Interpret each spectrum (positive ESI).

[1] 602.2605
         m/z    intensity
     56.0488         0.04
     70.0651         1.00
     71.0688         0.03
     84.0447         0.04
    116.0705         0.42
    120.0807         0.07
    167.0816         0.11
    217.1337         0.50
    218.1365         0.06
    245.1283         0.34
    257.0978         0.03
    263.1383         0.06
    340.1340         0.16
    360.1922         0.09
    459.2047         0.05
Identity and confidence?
By mass alone: 167.0816 C8H11N2O2+, 120.0807 C8H10N+, 116.0705 C5H10NO2+, 70.0651 C4H8N+. Often a marker: 70.0651 (proline immonium); isomers are possible. Formula candidates: C32H36N5O7+ 0.09. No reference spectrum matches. RT = 10.0 min

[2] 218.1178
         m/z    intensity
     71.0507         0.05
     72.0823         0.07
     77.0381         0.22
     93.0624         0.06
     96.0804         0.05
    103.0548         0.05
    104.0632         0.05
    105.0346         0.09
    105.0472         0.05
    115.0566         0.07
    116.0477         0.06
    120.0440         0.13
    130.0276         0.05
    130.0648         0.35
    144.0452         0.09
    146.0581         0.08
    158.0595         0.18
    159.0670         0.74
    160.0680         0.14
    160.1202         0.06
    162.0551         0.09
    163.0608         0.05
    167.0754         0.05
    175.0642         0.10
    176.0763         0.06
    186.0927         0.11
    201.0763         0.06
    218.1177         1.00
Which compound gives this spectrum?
C13H16NO2+; most likely C13H15NO2 as [M+H]+. No structure assigned. A better scan would help confirm this. Confidence 0.71. RT = 10.1 min.
Peaks: 218.1177: C13H16NO2+ (precursor) | 162.0551: C9H8NO2+ | 159.0670: C10H9NO+• | 158.0595: C10H8NO+ | 144.0452: C9H6NO+ | 130.0648: C9H8N+ | 120.0440: C7H6NO+ | 103.0548: C8H7+ | 96.0804: C6H10N+ | 77.0381: C6H5+
Chance of each structure for C13H15NO2 [M+H]+: 3-butyl-4-hydroxyquinolin-2(1H)-one, CCCCc1c(O)c2ccccc2[nH]c1=O 18% | not listed 82%

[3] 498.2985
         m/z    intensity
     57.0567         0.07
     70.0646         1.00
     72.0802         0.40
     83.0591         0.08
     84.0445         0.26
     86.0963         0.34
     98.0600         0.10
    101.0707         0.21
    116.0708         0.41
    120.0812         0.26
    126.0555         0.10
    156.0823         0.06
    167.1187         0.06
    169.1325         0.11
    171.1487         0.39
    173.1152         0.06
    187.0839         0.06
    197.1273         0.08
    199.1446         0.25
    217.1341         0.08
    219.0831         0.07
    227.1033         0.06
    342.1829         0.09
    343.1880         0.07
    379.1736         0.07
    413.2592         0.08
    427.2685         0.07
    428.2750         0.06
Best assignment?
By mass alone: 171.1487 C9H19N2O+, 126.0555 C6H8NO2+, 120.0812 C8H10N+, 116.0708 C5H10NO2+, 101.0707 C4H9N2O+, 98.0600 C5H8NO+, 86.0963 C5H12N+, 84.0445 C4H6NO+, 72.0802 C4H10N+, 70.0646 C4H8N+. Often a marker: 120.0812 (phenylalanine immonium), 86.0963 (leucine or isoleucine immonium), 84.0445 (glutamate or glutamine fragment); isomers are possible. No formula scored well. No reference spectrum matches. RT = 10.3 min

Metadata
Organism: Pseudomonas aeruginosa
Acquired on: timsTOF Pro
Medium: LB medium
Time: grown to OD600 about 2
Material: bacterial cell pellet
Method: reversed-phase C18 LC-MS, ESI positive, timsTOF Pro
Strain: isolate CH4681
Extract: methanol
Study: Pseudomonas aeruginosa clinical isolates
